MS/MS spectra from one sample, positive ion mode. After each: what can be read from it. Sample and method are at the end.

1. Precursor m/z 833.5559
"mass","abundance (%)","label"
"171.1378","17","C10H19O2+"
"172.1417","5",""
"173.1447","2",""
"227.2015","19","C14H27O2+"
"228.2058","8",""
"309.2782","10",""
"310.2812","2",""
"311.2941","38","C20H39O2+"
"312.2971","10",""
"443.3747","2","C26H51O5+"
"829.6026","3",""
"830.6102","5",""
"831.6082","3",""
"833.5582","100","precursor"
Call: Tentatively CCCCCCCCCCCC(=O)OCCOCCOCCOCCOCCOCCOCCOCCOCCOCCOCCOC(=O)CCCCCCC or a related isomer (C42H82O14, [M+Na]+). This ion alone may not settle the call. Observed at 7.9 min.

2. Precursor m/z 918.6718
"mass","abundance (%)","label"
"133.0856","12","C6H13O3+"
"175.0977","10","C8H15O4+"
"178.1014","9",""
"309.2747","17",""
"311.2936","100","C20H39O2+"
"312.2972","40",""
"313.3018","14",""
"373.1789","8","C25H25O3+"
"469.3128","8","C33H41O2+"
"523.3662","9",""
"608.3718","9",""
"625.3660","8",""
"863.2125","13",""
"918.6652","18","precursor"
Call: Tentatively CCCCCCCCCCCCCCCCCC(=O)OCCOCCOCCOCCOCCOCCOCCOCCOCCOCCOCCOCCOCCOCCO or a related isomer (C46H92O16, [M+NH4]+). A better scan would help confirm this. Observed at 7.9 min.
Structure candidates for C46H92O16 [M+NH4]+, most likely first: CCCCCCCCCCCCCCCCCC(=O)OCCOCCOCCOCCOCCOCCOCCOCCOCCOCCOCCOCCOCCOCCO: 0.56; not listed: 0.44

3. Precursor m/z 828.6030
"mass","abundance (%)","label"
"133.0850","6","C6H13O3+"
"171.1385","47","C10H19O2+"
"172.1419","6",""
"177.1116","4","C8H17O4+"
"227.2011","56","C14H27O2+"
"228.2040","9",""
"309.2802","6","C20H37O2+"
"311.2952","100","C20H39O2+"
"312.2968","13",""
"828.5989","6","precursor"
Call: Tentatively CCCCCCCCCCCC(=O)OCCOCCOCCOCCOCCOCCOCCOCCOCCOCCOCCOC(=O)CCCCCCC or a related isomer (C42H82O14, [M+NH4]+). Observed at 7.9 min.
Structure candidates for C42H82O14 [M+NH4]+, most likely first: CCCCCCCCCCCC(=O)OCCOCCOCCOCCOCCOCCOCCOCCOCCOCCOCCOC(=O)CCCCCCC: 0.63; CCCCCCCCCCCC(=O)OCCOCCOCCOCCOCCOCCOCCOCCOCCOCCOCCOC(=O)C(CC)CCCC: 0.06; CCCCCCCCCCCCCCCCCC(=O)OCCOCCOCCOCCOCCOCCOCCOCCOCCOCCOCCOC(C)=O: 0.05; not listed: 0.26

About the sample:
Species: Homo sapiens
Acquired on: maXis
Preparation in this study: Skin sampled with 50% ethanol-soaked cotton swabs, extracted with 100% methanol, internal standards sulfamethizole and sulfachloropyridazine; reverse-phase C18 LC-MS, ESI positive, maXis Impact HD.
Side: Right
Clinical group: transplant recipients, chronic illness
Material: face skin swab
Treatment: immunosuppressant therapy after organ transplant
Extract: methanol 100%
Time: clinic visit
Method: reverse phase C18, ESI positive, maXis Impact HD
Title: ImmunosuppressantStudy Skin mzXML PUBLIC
